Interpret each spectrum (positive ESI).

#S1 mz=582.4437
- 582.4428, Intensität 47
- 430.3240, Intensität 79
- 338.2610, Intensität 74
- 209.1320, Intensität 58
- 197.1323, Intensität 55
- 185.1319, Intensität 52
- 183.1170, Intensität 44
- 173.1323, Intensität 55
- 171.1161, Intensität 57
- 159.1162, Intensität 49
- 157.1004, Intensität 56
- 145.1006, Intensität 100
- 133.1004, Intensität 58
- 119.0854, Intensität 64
Small ions: 173.1323 C13H17+, 171.1161 C13H15+, 159.1162 C12H15+, 157.1004 C12H13+, 145.1006 C11H13+, 133.1004 C10H13+, 119.0854 C9H11+. Ranked ion formulas (unconfirmed): C37H61NO2P+ 0.11. RT = 632 s

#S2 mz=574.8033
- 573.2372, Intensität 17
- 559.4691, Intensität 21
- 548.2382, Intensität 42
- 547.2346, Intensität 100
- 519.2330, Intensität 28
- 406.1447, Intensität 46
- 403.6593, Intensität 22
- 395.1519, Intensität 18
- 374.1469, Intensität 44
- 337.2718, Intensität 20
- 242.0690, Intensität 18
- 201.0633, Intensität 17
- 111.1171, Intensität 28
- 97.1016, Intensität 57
Small ions: 111.1171 C8H15+, 97.1016 C7H13+. RT = 633 s

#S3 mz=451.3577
- 451.3580, Intensität 20 C31H47O2+ (precursor)
- 255.1377, Intensität 6 C17H19O2+ (C14H28 lost)
- 241.1226, Intensität 11 C16H17O2+
- 227.1048, Intensität 16
- 223.1116, Intensität 10 C16H15O+
- 213.0894, Intensität 16
- 211.1122, Intensität 7 C15H15O+
- 209.0942, Intensität 10
- 199.0745, Intensität 19 C13H11O2+
- 197.0944, Intensität 13
- 188.0802, Intensität 13
- 187.0756, Intensität 100 C12H11O2+
- 185.0966, Intensität 18 C13H13O+
- 171.0806, Intensität 17 C12H11O+
Tentatively Phylloquinone, CC(=CCC1=C(C)C(=O)c2ccccc2C1=O)CCCC(C)CCCC(C)CCCC(C)C or a related isomer (C31H46O2, [M+H]+). Class: Prenol lipids. RT = 636 s.
Candidates, with the chance of each: Phylloquinone, CC(=CCC1=C(C)C(=O)c2ccccc2C1=O)CCCC(C)CCCC(C)CCCC(C)C as [M+H]+ (45%); Cc1c2c(c3ccccc3c1O)OC(C)(CCCC(C)CCCC(C)CCCC(C)C)C=C2 as [M+H]+ (12%); 2-Hydroxy-vitamin K, CC(=CCC1C(=O)c2ccccc2C(=O)C1(C)O)CCCC(C)CCCC(C)CCCC(C)C as [M+H-H2O]+ (4%); 3-hydroxy-2-methyl-3-phytyl-2,3-dihydro-1,4-naphthoquinone, CC(=CCC1(O)C(=O)c2ccccc2C(=O)C1C)CCCC(C)CCCC(C)CCCC(C)C as [M+H-H2O]+ (3%); none of these (36%)

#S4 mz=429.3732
- 429.3708, Intensität 16 C29H49O2+ (precursor)
- 233.1559, Intensität 7
- 219.1386, Intensität 17 C14H19O2+
- 215.1414, Intensität 5
- 205.1200, Intensität 25
- 204.1163, Intensität 8
- 191.1048, Intensität 18
- 177.1268, Intensität 6 C12H17O+
- 177.0901, Intensität 20 C11H13O2+
- 166.0935, Intensität 13
- 165.0911, Intensität 100 C10H13O2+
- 163.1123, Intensität 18 C11H15O+
- 149.0970, Intensität 15
- 135.0793, Intensität 6 C9H11O+
Composition C29H49O2+; not identified further. Class: Prenol lipids. A better scan would help confirm this. RT = 637 s.
Candidates for C29H48O2 [M+H]+, with the chance of each: C=C(C)CCCC(C)CCCC(C)CCCC1(C)CCc2c(C)c(O)c(C)c(C)c2O1 (30%); C=C(C)C(CCC(C)CCCC(C)C)CCC1(C)CCc2c(C)c(O)c(C)c(C)c2O1 (3%); none of these (67%)

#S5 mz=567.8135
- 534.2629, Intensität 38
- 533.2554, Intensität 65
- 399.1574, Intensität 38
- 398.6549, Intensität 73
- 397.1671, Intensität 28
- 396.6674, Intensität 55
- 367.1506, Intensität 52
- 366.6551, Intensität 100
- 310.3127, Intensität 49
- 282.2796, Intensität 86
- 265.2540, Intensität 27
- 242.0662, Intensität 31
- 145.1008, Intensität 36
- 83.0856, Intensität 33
Small ions: 145.1008 C11H13+, 83.0856 C6H11+. RT = 640 s

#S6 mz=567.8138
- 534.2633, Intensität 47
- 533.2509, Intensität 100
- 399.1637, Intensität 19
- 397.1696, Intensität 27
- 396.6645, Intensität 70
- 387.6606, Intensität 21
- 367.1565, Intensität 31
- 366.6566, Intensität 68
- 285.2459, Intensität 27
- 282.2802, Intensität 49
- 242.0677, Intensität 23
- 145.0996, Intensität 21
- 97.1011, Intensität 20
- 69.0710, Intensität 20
Small ions: 97.1011 C7H13+. RT = 641 s

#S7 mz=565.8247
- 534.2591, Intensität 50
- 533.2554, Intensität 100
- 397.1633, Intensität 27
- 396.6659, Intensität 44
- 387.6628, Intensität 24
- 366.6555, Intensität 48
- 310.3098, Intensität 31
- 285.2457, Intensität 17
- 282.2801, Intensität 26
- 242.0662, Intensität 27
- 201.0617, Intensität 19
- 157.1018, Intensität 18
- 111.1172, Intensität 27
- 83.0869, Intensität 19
Small ions: 157.1018 C12H13+, 111.1172 C8H15+. RT = 641 s

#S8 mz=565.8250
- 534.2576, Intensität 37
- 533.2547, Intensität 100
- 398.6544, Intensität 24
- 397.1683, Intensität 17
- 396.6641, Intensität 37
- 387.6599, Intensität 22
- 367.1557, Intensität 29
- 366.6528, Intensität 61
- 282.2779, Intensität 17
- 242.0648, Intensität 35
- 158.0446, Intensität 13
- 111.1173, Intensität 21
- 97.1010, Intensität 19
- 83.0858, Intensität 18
Small ions: 111.1173 C8H15+, 97.1010 C7H13+, 83.0858 C6H11+. RT = 645 s

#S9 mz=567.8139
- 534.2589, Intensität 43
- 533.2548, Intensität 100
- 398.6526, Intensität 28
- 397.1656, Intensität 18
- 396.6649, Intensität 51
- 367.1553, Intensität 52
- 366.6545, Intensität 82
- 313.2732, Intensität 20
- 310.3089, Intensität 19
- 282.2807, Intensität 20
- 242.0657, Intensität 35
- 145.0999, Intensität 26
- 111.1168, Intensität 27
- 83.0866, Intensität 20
Small ions: 111.1168 C8H15+. RT = 646 s

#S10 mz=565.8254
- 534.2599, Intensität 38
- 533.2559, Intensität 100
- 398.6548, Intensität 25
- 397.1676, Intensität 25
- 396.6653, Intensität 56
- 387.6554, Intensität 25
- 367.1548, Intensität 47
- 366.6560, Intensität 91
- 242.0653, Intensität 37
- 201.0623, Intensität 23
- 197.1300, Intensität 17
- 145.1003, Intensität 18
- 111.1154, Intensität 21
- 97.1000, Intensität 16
Small ions: 145.1003 C11H13+. RT = 647 s

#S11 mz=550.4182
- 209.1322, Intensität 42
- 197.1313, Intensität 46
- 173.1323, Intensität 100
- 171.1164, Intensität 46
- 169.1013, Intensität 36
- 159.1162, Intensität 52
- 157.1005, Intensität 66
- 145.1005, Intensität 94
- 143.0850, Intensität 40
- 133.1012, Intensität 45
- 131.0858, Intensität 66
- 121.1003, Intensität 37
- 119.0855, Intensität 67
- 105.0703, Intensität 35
Small ions: 173.1323 C13H17+, 171.1164 C13H15+, 169.1013 C13H13+, 159.1162 C12H15+, 157.1005 C12H13+, 145.1005 C11H13+, 143.0850 C11H11+, 133.1012 C10H13+, 131.0858 C10H11+, 121.1003 C9H13+, 119.0855 C9H11+, 105.0703 C8H9+. RT = 647 s

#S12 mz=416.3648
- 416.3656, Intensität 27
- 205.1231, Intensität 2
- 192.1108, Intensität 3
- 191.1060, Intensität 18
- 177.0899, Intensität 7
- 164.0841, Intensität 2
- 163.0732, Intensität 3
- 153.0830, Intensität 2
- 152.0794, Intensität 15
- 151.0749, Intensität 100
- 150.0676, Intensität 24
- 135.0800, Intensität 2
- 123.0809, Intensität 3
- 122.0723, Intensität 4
Ranked ion formulas (unconfirmed): C24H51NO2P+ 0.12. RT = 654 s

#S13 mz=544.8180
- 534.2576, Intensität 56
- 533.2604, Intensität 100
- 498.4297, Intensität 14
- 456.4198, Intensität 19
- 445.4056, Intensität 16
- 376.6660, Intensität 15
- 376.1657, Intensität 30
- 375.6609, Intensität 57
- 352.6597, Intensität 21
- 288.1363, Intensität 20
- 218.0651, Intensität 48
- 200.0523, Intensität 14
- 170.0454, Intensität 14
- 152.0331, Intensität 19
Not annotated. RT = 656 s

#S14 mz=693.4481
- 693.4451, Intensität 10 C39H66O8P+ (precursor)
- 597.4958, Intensität 8
- 596.4727, Intensität 40
- 595.4719, Intensität 100 C39H63O4+ (H3PO4 lost)
- 335.2568, Intensität 16 C21H35O3+
- 317.2522, Intensität 9
- 262.2226, Intensität 7
- 261.2198, Intensität 45 C18H29O+
- 163.1479, Intensität 7 C12H19+
- 155.0112, Intensität 6 C3H8O5P+
- 135.1151, Intensität 10
- 121.1010, Intensität 8 C9H13+
- 109.1012, Intensität 7 C8H13+
- 95.0860, Intensität 7 C7H11+
Probably PA 36:6, C39H65O8P, as [M+H]+. RT = 660 s

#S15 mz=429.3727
- 429.3719, Intensität 10 C29H49O2+ (precursor)
- 233.1531, Intensität 3
- 219.1375, Intensität 5 C14H19O2+
- 205.1219, Intensität 14 C13H17O2+
- 191.1061, Intensität 10 C12H15O2+
- 177.0905, Intensität 11 C11H13O2+
- 175.1115, Intensität 3
- 166.0940, Intensität 11
- 165.0905, Intensität 100 C10H13O2+
- 164.0827, Intensität 21 C10H12O2+•
- 163.1114, Intensität 9 C11H15O+
- 149.0954, Intensität 7 C10H13O+
- 137.0954, Intensität 5 C9H13O+
- 136.0878, Intensität 3
C29H49O2+; most likely C29H48O2 as [M+H]+. No structure assigned. Class: Prenol lipids. RT = 669 s.
Candidates for C29H48O2 [M+H]+, with the chance of each: C=C(C)CCCC(C)CCCC(C)CCCC1(C)CCc2c(C)c(O)c(C)c(C)c2O1 (30%); C=C(C)C(CCC(C)CCCC(C)C)CCC1(C)CCc2c(C)c(O)c(C)c(C)c2O1 (3%); none of these (67%)

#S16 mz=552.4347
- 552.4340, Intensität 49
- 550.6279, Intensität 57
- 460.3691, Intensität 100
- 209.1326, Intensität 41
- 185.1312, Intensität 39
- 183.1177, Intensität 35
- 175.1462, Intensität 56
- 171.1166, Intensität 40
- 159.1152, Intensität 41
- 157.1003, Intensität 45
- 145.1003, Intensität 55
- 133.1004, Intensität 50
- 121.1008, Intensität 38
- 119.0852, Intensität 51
Small ions: 171.1166 C13H15+, 157.1003 C12H13+, 145.1003 C11H13+, 133.1004 C10H13+, 121.1008 C9H13+, 119.0852 C9H11+. RT = 674 s

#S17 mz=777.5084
- 653.5032, Intensität 14
- 652.4994, Intensität 51 C42H69O3P+•
- 651.4980, Intensität 100
- 391.2853, Intensität 17 C24H39O4+
- 374.2768, Intensität 18
- 373.2742, Intensität 63 C24H37O3+
- 355.2645, Intensität 10 C24H35O2+
- 335.2594, Intensität 21 C21H35O3+
- 319.2563, Intensität 9
- 318.2516, Intensität 14
- 317.2472, Intensität 83 C21H33O2+
- 289.2521, Intensität 9 C20H33O+
- 201.0526, Intensität 10 C5H14O6P+
- 183.0416, Intensität 11 C5H12O5P+
Tentative composition C44H74O9P+. RT = 674 s

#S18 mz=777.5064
- 653.5043, Intensität 9
- 652.5021, Intensität 47
- 651.4986, Intensität 100
- 391.2829, Intensität 15 C24H39O4+
- 374.2769, Intensität 16
- 373.2731, Intensität 67 C24H37O3+
- 355.2619, Intensität 14
- 335.2580, Intensität 24 C21H35O3+
- 318.2516, Intensität 22
- 317.2473, Intensität 77 C21H33O2+
- 289.2524, Intensität 8 C20H33O+
- 201.0522, Intensität 8 C5H14O6P+
- 183.0416, Intensität 14 C5H12O5P+
- 165.1262, Intensität 8 C11H17O+
Tentative composition C44H74O9P+. RT = 679 s

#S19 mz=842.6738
- 839.6410, Intensität 9
- 681.6225, Intensität 33
- 680.6197, Intensität 67 C42H82NO5+ (C6H10O5 lost)
- 664.6133, Intensität 14
- 663.6129, Intensität 53
- 662.6077, Intensität 100 C42H80NO4+ (C6H12O6 lost)
- 645.6024, Intensität 10 C39H81O6+ (C9H11NO4 lost)
- 644.6006, Intensität 18
- 424.3765, Intensität 9 C26H50NO3+
- 298.2735, Intensität 21 C18H36NO2+
- 281.2665, Intensität 7
- 280.2634, Intensität 35 C18H34NO+
- 263.2386, Intensität 7
- 262.2527, Intensität 20 C18H32N+
A weak lead: HexCer 42:2;O4, C48H91NO10, [M+H]+. RT = 680 s

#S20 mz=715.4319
- 715.4289, Intensität 98 C39H65NaO8P+ (precursor)
- 713.4392, Intensität 10
- 712.4324, Intensität 22
- 618.4654, Intensität 11
- 617.4598, Intensität 24
- 596.4741, Intensität 13 C37H65NaO4+•
- 595.4690, Intensität 12 C37H64NaO4+ (C2HO4P lost)
- 590.4208, Intensität 33
- 589.4244, Intensität 100
- 568.4561, Intensität 20
- 567.4409, Intensität 31 C37H59O4+ (C2H6NaO4P lost)
- 437.2056, Intensität 8 C21H35NaO6P+
- 167.0063, Intensität 9
- 148.9964, Intensität 96 C2H7NaO4P+
C39H65NaO8P+; most likely C39H65O8P as [M+Na]+. No structure assigned. Class: Glycerophospholipids. RT = 684 s.
Candidates for C39H65O8P [M+Na]+, with the chance of each: CCC=CCC=CCC=CCCCCCCCC(=O)OC(COC(=O)CCCCCC=CCC=CCC=CCC)COP(=O)(O)OCC (30%); CCC=CCC=CCC=CCC=CCC=CCCCC(=O)OC(COC(=O)CCCCCCCC=CCCCC)COP(=O)(O)OCC (7%); CCC=CCC=CCC=CCCCCCCCC(=O)OCC(COP(=O)(O)OCC)OC(=O)CCCCCC=CCC=CCC=CCC (in silico) (5%); CCC=CCC=CCC=CCC=CCC=CCC=CCCC(=O)OC(COC(=O)CCCCCCCCCCC)COP(=O)(O)OCC (4%); none of these (54%)

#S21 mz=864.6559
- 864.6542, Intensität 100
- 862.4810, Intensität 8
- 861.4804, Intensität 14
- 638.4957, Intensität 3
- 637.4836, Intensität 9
Tentative composition C48H91NNaO10+. This ion alone may not settle the call. RT = 688 s

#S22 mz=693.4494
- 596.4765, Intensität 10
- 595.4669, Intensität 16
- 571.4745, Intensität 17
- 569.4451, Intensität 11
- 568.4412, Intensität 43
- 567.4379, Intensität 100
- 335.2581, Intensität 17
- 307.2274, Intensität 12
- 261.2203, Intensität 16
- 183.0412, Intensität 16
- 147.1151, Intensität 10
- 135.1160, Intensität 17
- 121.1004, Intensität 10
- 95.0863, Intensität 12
C39H66O8P+; most likely C39H65O8P as [M+H]+. No structure assigned. RT = 698 s

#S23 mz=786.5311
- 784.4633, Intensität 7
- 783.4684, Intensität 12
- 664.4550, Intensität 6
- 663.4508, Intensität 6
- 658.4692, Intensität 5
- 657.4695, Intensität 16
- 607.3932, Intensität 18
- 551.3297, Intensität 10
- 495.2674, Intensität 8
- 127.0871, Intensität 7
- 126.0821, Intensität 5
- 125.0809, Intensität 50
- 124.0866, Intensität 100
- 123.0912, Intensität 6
Small ions: 127.0871 C6H11N2O+, 124.0866 C6H10N3+, 123.0912 C7H11N2+. RT = 713 s

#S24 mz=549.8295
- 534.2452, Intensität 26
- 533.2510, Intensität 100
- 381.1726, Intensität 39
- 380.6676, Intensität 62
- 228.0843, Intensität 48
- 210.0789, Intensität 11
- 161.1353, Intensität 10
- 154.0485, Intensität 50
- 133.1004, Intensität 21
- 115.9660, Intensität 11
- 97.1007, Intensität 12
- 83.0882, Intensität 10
Small ions: 133.1004 C10H13+, 97.1007 C7H13+. RT = 715 s

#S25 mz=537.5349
- 537.5325, Intensität 4 C34H69N2O2+ (precursor)
- 535.3245, Intensität 3
- 310.3136, Intensität 2
- 300.3088, Intensität 4
- 299.3060, Intensität 26 C18H39N2O+
- 284.2869, Intensität 2
- 283.2815, Intensität 24
- 282.2790, Intensität 100 C18H36NO+
- 281.2942, Intensität 15 C18H37N2+
- 254.2474, Intensität 1
Tentatively N-[2-(hexadecanoylamino)ethyl]hexadecanamide, CCCCCCCCCCCCCCCC(=O)NCCNC(=O)CCCCCCCCCCCCCCC or a related isomer (C34H68N2O2, [M+H]+). Class: Fatty Acyls. RT = 717 s.
Candidates for C34H68N2O2 [M+H]+, with the chance of each: N-[2-(hexadecanoylamino)ethyl]hexadecanamide, CCCCCCCCCCCCCCCC(=O)NCCNC(=O)CCCCCCCCCCCCCCC (68%); none of these (32%)

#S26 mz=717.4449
- 717.4437, Intensität 77 C39H67NaO8P+ (precursor)
- 715.4336, Intensität 33
- 617.4501, Intensität 16
- 597.4900, Intensität 11
- 595.4702, Intensität 40 C37H64NaO4+ (C2H3O4P lost)
- 593.4528, Intensität 10 C37H62NaO4+ (C2H5O4P lost)
- 592.4396, Intensität 27
- 591.4395, Intensität 76
- 590.4236, Intensität 13
- 589.4222, Intensität 17
- 570.4605, Intensität 10
- 569.4614, Intensität 18
- 167.0076, Intensität 10 C2H9NaO5P+
- 148.9974, Intensität 100 C2H7NaO4P+
Tentatively CCC=CCC=CCC=CCCCCCC(=O)OC(COC(=O)CCCCCCCC=CCC=CCCCCC)COP(=O)(O)OCC or a related isomer (C39H67O8P, [M+Na]+). Class: Glycerophospholipids. RT = 720 s.
Candidates for C39H67O8P [M+Na]+, with the chance of each: CCC=CCC=CCC=CCCCCCCCC(=O)OC(COC(=O)CCCCCCCC=CCC=CCCC)COP(=O)(O)OCC (19%); CCC=CCC=CCC=CCCCCCC(=O)OC(COC(=O)CCCCCCCC=CCC=CCCCCC)COP(=O)(O)OCC (9%); CCC=CCC=CCC=CCC=CCCCCCCC(=O)OC(COC(=O)CCCCCCCC=CCCCC)COP(=O)(O)OCC (6%); none of these (66%)

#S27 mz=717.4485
- 717.4457, Intensität 80 C39H67NaO8P+ (precursor)
- 715.4290, Intensität 15
- 617.4551, Intensität 8
- 596.4720, Intensität 8
- 595.4708, Intensität 51 C37H64NaO4+ (C2H3O4P lost)
- 593.4460, Intensität 9
- 592.4410, Intensität 30
- 591.4376, Intensität 83
- 589.4185, Intensität 8
- 570.4586, Intensität 10
- 569.4539, Intensität 31
- 437.2074, Intensität 9
- 335.2600, Intensität 9
- 148.9971, Intensität 100 C2H7NaO4P+
Tentatively CCC=CCC=CCC=CCCCCCC(=O)OC(COC(=O)CCCCCCCC=CCC=CCCCCC)COP(=O)(O)OCC or a related isomer (C39H67O8P, [M+Na]+). Class: Glycerophospholipids. RT = 722 s.
Candidates for C39H67O8P [M+Na]+, with the chance of each: CCC=CCC=CCC=CCCCCCCCC(=O)OC(COC(=O)CCCCCCCC=CCC=CCCC)COP(=O)(O)OCC (19%); CCC=CCC=CCC=CCCCCCC(=O)OC(COC(=O)CCCCCCCC=CCC=CCCCCC)COP(=O)(O)OCC (9%); CCC=CCC=CCC=CCC=CCCCCCCC(=O)OC(COC(=O)CCCCCCCC=CCCCC)COP(=O)(O)OCC (6%); none of these (66%)

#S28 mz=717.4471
- 717.4478, Intensität 80 C39H67NaO8P+ (precursor)
- 715.4254, Intensität 7
- 596.4798, Intensität 13 C37H65NaO4+•
- 595.4725, Intensität 58
- 593.4474, Intensität 7
- 592.4398, Intensität 37
- 591.4390, Intensität 93
- 570.4634, Intensität 14
- 569.4552, Intensität 34
- 335.2550, Intensität 12 C19H36NaO3+
- 261.2207, Intensität 11 C18H29O+
- 148.9967, Intensität 100 C2H7NaO4P+
- 135.1155, Intensität 7
- 121.0996, Intensität 9
Tentatively CCC=CCC=CCC=CCCCCCC(=O)OC(COC(=O)CCCCCCCC=CCC=CCCCCC)COP(=O)(O)OCC or a related isomer (C39H67O8P, [M+Na]+). Class: Glycerophospholipids. RT = 723 s.
Candidates for C39H67O8P [M+Na]+, with the chance of each: CCC=CCC=CCC=CCCCCCCCC(=O)OC(COC(=O)CCCCCCCC=CCC=CCCC)COP(=O)(O)OCC (19%); CCC=CCC=CCC=CCCCCCC(=O)OC(COC(=O)CCCCCCCC=CCC=CCCCCC)COP(=O)(O)OCC (9%); CCC=CCC=CCC=CCC=CCCCCCCC(=O)OC(COC(=O)CCCCCCCC=CCCCC)COP(=O)(O)OCC (6%); none of these (66%)

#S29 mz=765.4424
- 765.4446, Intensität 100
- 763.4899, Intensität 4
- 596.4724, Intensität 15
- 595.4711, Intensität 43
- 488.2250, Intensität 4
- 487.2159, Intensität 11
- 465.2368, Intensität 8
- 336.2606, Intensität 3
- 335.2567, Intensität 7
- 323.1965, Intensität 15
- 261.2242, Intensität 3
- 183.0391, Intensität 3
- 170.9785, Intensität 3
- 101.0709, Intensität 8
Small ions: 101.0709 C4H9N2O+. RT = 724 s

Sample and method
Source given for the study: food metagenome
MS platform: maXis
Material: Cut N Clean Greens Kale
Method: dilution 1x
Study: GFOP - subsets - Qemistree
